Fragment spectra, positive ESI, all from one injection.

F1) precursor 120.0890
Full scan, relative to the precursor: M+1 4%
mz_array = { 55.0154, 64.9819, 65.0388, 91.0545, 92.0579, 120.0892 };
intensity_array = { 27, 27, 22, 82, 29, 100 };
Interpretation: The ion is C9H11+. What was isolated is the M+1 isotope of that ion. Confidence 0.98. RT 1.2 min. CE 35.

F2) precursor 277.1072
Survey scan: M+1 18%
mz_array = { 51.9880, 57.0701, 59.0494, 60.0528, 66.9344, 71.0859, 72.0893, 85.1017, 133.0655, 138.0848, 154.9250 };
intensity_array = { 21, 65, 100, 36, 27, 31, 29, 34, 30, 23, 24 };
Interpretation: Main product ions: 71.0859 C5H11+, 59.0494 C3H7O+, 57.0701 C4H9+. Best ion formula, uncertain: C15H17O5+. Confidence 0.68. RT 1.2 min. CE 35.

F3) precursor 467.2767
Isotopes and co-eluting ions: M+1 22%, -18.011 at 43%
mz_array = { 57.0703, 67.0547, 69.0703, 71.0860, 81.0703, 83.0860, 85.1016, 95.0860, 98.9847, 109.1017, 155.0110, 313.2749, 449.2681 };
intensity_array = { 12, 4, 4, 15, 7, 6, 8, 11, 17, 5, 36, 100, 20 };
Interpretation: Losses from the precursor: H2O to 449.2681. Fragments: 449.2681 C22H42O7P+, 313.2749 C19H37O3+, 155.0110 C3H8O5P+. Best ion formula, uncertain: C22H44O8P+. Class: Glycerophospholipids. Confidence 0.68. RT 1.2 min. CE 35.

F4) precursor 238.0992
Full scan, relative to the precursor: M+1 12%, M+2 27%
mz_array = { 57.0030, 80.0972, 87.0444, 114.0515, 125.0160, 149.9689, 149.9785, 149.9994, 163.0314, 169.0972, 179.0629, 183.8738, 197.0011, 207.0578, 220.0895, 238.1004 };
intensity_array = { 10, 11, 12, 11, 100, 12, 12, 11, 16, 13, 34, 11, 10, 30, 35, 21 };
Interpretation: Losses from the precursor: H2O to 220.0895, CH5N to 207.0578. [M+H]+ of C13H16ClNO, probably Ketamine, CNC1(c2ccccc2Cl)CCCCC1=O. Class: Benzene and substituted derivatives. A better scan would help confirm this. Confidence 0.89. RT 1.2 min. CE 35.
Structure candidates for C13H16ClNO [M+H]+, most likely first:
- Ketamine, CNC1(c2ccccc2Cl)CCCCC1=O (0.89)
- something else (0.11)

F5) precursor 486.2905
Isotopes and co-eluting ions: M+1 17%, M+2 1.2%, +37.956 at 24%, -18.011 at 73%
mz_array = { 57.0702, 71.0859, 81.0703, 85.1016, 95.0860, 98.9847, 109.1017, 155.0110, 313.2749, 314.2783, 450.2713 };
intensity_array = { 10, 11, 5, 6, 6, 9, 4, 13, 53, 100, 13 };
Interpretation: Losses from the precursor: 2 H2O to 450.2713. The ion is C22H46O9P+. What was isolated is the M+1 isotope of that ion. RT 1.2 min. CE 35.

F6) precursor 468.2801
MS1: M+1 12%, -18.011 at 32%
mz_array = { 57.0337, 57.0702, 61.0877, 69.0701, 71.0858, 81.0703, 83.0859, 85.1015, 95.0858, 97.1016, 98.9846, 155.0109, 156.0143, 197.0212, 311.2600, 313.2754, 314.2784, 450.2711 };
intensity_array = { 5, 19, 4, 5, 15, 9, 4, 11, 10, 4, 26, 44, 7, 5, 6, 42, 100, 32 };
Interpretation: Losses from the precursor: H2O to 450.2711. No confident formula. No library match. RT 1.2 min. CE 35.

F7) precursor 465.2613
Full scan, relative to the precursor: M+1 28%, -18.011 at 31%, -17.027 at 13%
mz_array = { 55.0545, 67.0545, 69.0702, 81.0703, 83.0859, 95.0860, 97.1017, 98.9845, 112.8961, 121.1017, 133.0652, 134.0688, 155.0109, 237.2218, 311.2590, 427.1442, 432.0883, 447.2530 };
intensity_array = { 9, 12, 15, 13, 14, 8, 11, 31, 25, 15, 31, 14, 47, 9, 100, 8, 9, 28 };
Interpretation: Losses from the precursor: H2O to 447.2530. Likely the lipid LPG 16:1 (C22H43O9P, [M+H-H2O]+). This ion alone may not settle the call. Confidence 0.76. RT 1.3 min. CE 35.

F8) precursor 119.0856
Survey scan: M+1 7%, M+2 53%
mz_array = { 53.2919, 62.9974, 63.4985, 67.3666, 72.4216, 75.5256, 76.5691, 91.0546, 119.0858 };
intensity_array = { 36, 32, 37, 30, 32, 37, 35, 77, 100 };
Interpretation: Losses from the precursor: C2H4 to 91.0546. The ion is C9H11+. A better scan would help confirm this. Some main peaks are unassigned, so the spectrum may be mixed. RT 1.3 min. CE 35.

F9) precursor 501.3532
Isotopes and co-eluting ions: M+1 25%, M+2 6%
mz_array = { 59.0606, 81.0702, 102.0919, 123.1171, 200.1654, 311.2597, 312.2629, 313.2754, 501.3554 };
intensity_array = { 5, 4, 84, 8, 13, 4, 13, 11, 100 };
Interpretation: Ranked ion formulas (unconfirmed): C26H49N2O7+, score 0.71. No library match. RT 1.3 min. CE 35.

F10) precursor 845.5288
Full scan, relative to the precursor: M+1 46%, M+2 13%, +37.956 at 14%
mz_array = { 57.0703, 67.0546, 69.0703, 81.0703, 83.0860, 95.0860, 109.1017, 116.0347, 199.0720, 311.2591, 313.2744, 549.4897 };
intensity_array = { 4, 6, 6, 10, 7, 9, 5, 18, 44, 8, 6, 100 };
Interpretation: No confident formula. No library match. RT 1.3 min. CE 35.

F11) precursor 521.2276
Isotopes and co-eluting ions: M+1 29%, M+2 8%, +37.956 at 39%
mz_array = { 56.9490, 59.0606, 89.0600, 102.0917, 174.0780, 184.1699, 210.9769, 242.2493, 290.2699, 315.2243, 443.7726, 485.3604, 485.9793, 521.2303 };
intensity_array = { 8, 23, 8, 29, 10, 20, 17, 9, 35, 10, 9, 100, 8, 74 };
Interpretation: The ion is C22H43KO9P+. This ion alone may not settle the call. Some main peaks are unassigned, so the spectrum may be mixed. RT 1.3 min. CE 35.

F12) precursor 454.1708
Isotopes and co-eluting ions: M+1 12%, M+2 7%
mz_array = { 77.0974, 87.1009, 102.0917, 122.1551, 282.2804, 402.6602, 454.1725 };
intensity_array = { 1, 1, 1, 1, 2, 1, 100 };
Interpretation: Best ion formula, uncertain: C24H30KO6+. What was isolated is the M+1 isotope of that ion. RT 1.3 min. CE 35.

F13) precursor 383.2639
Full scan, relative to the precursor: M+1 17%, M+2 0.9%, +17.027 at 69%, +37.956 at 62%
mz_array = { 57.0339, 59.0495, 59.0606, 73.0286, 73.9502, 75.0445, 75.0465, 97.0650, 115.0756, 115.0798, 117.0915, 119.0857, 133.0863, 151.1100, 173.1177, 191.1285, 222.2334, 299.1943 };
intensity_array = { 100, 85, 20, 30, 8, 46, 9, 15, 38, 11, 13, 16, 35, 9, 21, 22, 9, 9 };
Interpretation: Assigned ions: 133.0863 C6H13O3+, 115.0756 C6H11O2+, 75.0445 C3H7O2+, 73.0286 C3H5O2+, 59.0495 C3H7O+, 57.0339 C3H5O+. Ion C18H39O8+, likely [M+H]+ of C18H38O8; structure open. Class: Organooxygen compounds. Confidence 0.82. RT 1.3 min. CE 35.

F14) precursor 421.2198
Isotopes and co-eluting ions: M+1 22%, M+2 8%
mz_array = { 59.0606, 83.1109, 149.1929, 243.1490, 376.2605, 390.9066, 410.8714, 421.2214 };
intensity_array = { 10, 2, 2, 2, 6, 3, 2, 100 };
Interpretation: The ion is C18H38KO8+. This ion alone may not settle the call. RT 1.3 min. CE 35.

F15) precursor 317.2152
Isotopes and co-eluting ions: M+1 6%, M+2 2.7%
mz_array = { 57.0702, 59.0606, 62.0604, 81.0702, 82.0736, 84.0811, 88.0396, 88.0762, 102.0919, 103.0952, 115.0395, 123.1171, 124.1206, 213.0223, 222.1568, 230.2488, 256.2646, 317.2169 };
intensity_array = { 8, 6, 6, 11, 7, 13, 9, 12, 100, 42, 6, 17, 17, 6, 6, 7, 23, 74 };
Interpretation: Ion C16H30NO5+, likely [M+H]+ of C16H29NO5; structure open. What was isolated is the M+1 isotope of that ion. Confidence 0.80. RT 1.3 min. CE 35.

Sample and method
Sample origin: Vibrio cholerae
MS platform: Thermo Fusion Orbitrap
Method: hilic pos
Material: bacterial cells
Strain: N16961 background
Sample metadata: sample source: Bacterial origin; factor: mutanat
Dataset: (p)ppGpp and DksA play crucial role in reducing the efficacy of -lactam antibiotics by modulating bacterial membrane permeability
